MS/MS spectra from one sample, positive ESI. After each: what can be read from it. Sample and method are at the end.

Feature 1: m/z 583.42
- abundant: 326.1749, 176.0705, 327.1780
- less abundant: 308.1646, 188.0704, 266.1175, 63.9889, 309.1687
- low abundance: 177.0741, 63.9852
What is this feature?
C36H56NO5+; most likely C36H55NO5 as [M+H]+. No structure assigned. The selected precursor is its M+1 isotope peak. It comes off at 569 s.

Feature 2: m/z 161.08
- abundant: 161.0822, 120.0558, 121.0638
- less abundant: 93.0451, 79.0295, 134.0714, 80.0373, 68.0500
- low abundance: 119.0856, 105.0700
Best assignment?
Small ions: 93.0451 C5H5N2+, 79.0295 C4H3N2+, 68.0500 C4H6N+. Formula: undetermined. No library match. It comes off at 570 s.

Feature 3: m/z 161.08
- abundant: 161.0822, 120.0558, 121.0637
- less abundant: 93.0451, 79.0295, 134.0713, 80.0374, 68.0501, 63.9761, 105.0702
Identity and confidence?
Small ions: 93.0451 C5H5N2+, 79.0295 C4H3N2+, 68.0501 C4H6N+. Formula: undetermined. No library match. It comes off at 562 s.

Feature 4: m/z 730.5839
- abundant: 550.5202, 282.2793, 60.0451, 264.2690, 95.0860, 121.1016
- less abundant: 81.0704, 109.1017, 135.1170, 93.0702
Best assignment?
Small ions: 135.1170 C10H15+, 109.1017 C8H13+, 95.0860 C7H11+, 81.0704 C6H9+, 60.0451 C2H6NO+. Formula: undetermined. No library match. It comes off at 573 s.

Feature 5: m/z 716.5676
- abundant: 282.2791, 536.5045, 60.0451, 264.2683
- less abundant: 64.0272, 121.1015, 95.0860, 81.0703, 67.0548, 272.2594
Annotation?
Small ions: 95.0860 C7H11+, 81.0703 C6H9+, 67.0548 C5H7+, 60.0451 C2H6NO+. Formula: undetermined. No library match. It comes off at 564 s.

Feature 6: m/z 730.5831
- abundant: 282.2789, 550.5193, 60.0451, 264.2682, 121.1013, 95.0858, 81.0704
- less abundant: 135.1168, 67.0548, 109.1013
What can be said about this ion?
Small ions: 135.1168 C10H15+, 95.0858 C7H11+, 81.0704 C6H9+, 67.0548 C5H7+, 60.0451 C2H6NO+. Formula: undetermined. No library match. It comes off at 562 s.

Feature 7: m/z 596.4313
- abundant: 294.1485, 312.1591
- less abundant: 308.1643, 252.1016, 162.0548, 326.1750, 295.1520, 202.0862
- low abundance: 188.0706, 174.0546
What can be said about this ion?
Formula: undetermined. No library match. It comes off at 575 s.

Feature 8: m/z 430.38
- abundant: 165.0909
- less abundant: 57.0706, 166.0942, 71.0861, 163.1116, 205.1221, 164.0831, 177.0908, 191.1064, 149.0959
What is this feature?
Small ions: 71.0861 C5H11+, 57.0706 C4H9+. Formula: undetermined. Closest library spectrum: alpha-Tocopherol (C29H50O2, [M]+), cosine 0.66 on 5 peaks; too weak to name it. It comes off at 575 s.

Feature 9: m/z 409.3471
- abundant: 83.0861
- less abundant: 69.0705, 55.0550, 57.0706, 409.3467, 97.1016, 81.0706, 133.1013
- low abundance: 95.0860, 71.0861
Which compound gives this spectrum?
Small ions: 97.1016 C7H13+, 83.0861 C6H11+, 69.0705 C5H9+, 57.0706 C4H9+, 55.0550 C4H7+. Formula: undetermined. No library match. It comes off at 571 s.

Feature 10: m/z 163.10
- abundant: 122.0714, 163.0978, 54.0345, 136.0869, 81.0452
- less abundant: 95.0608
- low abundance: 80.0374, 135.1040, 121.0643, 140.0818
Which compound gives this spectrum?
Small ions: 95.0608 C5H7N2+, 81.0452 C4H5N2+, 54.0345 C3H4N+. Formula: undetermined. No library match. It comes off at 574 s.

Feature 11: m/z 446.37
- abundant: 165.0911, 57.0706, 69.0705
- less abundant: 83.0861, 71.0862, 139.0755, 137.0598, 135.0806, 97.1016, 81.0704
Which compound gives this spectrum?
Tentative composition C29H49O3+. The selected precursor is its M+1 isotope peak. It comes off at 576 s.

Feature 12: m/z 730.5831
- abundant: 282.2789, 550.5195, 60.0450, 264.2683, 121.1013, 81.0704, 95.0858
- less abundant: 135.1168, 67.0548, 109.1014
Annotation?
Small ions: 135.1168 C10H15+, 95.0858 C7H11+, 81.0704 C6H9+, 67.0548 C5H7+, 60.0450 C2H6NO+. Formula: undetermined. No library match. It comes off at 566 s.

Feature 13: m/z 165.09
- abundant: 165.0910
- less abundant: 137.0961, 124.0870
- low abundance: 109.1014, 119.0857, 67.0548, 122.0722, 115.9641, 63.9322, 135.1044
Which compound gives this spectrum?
Small ions: 124.0870 C6H10N3+, 119.0857 C9H11+, 109.1014 C8H13+, 67.0548 C5H7+. Formula: undetermined. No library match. It comes off at 575 s.

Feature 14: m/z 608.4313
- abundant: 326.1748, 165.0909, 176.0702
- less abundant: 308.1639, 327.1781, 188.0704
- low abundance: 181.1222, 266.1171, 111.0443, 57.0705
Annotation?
Small ions: 111.0443 C6H7O2+. Formula: undetermined. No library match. It comes off at 568 s.

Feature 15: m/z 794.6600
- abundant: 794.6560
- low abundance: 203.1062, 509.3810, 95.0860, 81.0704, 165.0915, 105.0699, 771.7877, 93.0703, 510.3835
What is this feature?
Small ions: 105.0699 C8H9+, 95.0860 C7H11+, 93.0703 C7H9+, 81.0704 C6H9+. Formula: undetermined. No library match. It comes off at 575 s.

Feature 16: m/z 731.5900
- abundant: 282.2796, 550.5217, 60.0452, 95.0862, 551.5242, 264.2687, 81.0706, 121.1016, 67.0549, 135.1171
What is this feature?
A weak lead: HexCer 35:1;O3, C41H79NO9, [M+H]+. The selected precursor is its M+1 isotope peak. It comes off at 572 s.

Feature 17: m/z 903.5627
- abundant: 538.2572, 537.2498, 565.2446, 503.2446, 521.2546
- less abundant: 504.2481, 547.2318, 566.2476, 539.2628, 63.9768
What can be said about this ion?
Formula: undetermined. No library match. It comes off at 571 s.

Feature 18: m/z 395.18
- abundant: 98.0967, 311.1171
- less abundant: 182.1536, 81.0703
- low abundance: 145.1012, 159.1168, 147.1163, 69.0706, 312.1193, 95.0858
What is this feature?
Small ions: 159.1168 C12H15+, 145.1012 C11H13+, 98.0967 C6H12N+, 81.0703 C6H9+, 69.0706 C5H9+. Formula: undetermined. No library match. It comes off at 572 s.

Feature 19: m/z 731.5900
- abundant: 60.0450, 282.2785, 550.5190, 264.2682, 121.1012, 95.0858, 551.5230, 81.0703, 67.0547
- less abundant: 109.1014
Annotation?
Small ions: 109.1014 C8H13+, 95.0858 C7H11+, 81.0703 C6H9+, 67.0547 C5H7+, 60.0450 C2H6NO+. Formula: undetermined. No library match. It comes off at 568 s.

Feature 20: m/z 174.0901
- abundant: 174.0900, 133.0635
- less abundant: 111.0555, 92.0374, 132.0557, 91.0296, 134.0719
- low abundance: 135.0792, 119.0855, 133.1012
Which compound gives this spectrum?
Small ions: 132.0557 C7H6N3+, 119.0855 C9H11+. Formula: undetermined. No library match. It comes off at 562 s.

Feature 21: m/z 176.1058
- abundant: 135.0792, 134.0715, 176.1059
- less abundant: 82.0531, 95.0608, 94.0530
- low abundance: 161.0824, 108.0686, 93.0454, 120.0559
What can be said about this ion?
Small ions: 134.0715 C7H8N3+, 120.0559 C6H6N3+. Formula: undetermined. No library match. It comes off at 565 s.

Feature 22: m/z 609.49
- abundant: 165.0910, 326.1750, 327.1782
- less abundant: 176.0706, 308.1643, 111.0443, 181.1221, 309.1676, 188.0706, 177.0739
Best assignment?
Small ions: 111.0443 C6H7O2+. Formula: undetermined. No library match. It comes off at 567 s.

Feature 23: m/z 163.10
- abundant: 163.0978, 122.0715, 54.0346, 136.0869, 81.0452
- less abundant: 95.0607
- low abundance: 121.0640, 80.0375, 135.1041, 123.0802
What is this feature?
Small ions: 122.0715 C6H8N3+, 95.0607 C5H7N2+, 81.0452 C4H5N2+, 54.0346 C3H4N+. Formula: undetermined. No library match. It comes off at 563 s.

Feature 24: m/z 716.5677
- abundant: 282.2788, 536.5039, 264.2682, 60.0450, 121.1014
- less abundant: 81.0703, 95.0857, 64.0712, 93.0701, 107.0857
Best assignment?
Small ions: 107.0857 C8H11+, 95.0857 C7H11+, 93.0701 C7H9+, 81.0703 C6H9+, 60.0450 C2H6NO+. Formula: undetermined. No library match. It comes off at 568 s.

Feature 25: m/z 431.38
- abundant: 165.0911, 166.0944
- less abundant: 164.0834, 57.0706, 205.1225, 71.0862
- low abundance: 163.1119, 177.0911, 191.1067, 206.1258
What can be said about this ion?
Small ions: 71.0862 C5H11+, 57.0706 C4H9+. Formula: undetermined. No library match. It comes off at 576 s.

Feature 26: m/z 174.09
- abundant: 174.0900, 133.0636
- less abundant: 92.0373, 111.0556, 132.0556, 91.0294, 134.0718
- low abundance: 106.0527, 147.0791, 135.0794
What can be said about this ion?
Small ions: 132.0556 C7H6N3+. Formula: undetermined. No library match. It comes off at 573 s.

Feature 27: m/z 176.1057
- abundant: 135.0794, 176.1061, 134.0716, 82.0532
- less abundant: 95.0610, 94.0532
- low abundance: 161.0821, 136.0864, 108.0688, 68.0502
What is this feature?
Small ions: 134.0716 C7H8N3+, 68.0502 C4H6N+. Formula: undetermined. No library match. It comes off at 571 s.

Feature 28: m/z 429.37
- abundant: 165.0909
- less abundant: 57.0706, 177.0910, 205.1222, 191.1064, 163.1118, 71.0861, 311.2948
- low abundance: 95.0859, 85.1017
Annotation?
Small ions: 95.0859 C7H11+, 85.1017 C6H13+, 71.0861 C5H11+, 57.0706 C4H9+. Formula: undetermined. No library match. It comes off at 563 s.

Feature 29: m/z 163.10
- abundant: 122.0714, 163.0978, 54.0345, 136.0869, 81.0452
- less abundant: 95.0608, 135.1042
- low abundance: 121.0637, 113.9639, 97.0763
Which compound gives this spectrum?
Small ions: 95.0608 C5H7N2+, 81.0452 C4H5N2+, 54.0345 C3H4N+. Formula: undetermined. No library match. It comes off at 570 s.

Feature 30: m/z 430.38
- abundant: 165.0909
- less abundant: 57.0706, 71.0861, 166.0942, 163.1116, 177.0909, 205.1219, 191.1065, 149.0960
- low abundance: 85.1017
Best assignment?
Small ions: 85.1017 C6H13+, 71.0861 C5H11+, 57.0706 C4H9+. Formula: undetermined. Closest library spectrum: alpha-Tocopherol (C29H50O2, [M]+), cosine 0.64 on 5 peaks; too weak to name it. It comes off at 571 s.

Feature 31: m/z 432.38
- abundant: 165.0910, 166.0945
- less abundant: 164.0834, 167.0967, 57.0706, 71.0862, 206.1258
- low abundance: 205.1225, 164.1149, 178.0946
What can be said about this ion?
Small ions: 71.0862 C5H11+, 57.0706 C4H9+. Formula: undetermined. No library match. It comes off at 576 s.

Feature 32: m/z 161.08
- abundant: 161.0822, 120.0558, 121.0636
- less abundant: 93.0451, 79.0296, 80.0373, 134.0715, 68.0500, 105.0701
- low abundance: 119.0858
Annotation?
Small ions: 93.0451 C5H5N2+, 79.0296 C4H3N2+, 68.0500 C4H6N+. Formula: undetermined. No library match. It comes off at 566 s.

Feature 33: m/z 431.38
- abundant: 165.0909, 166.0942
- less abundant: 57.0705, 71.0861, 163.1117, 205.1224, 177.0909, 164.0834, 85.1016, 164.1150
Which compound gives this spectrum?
Small ions: 85.1016 C6H13+, 71.0861 C5H11+, 57.0705 C4H9+. Formula: undetermined. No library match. It comes off at 572 s.

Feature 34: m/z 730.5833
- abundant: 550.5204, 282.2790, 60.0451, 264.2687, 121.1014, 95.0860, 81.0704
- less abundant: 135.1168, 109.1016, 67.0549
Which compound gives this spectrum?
Small ions: 135.1168 C10H15+, 109.1016 C8H13+, 95.0860 C7H11+, 81.0704 C6H9+, 60.0451 C2H6NO+. Formula: undetermined. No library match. It comes off at 569 s.

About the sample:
Source: Euphorbiaceae
Mass spectrometer: Q-Exactive Plus
Study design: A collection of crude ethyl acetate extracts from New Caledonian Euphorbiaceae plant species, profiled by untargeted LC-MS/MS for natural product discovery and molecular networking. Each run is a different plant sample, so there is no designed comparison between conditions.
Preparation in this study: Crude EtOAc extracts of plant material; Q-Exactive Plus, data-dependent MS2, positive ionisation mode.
Sample metadata: method: Q-Exactive Plus, ddMS2, positive mode; setting: New Caledonia; extract: ethyl acetate; material: plant crude extract
Dataset: New Caledonian Euphorbiaceae part1
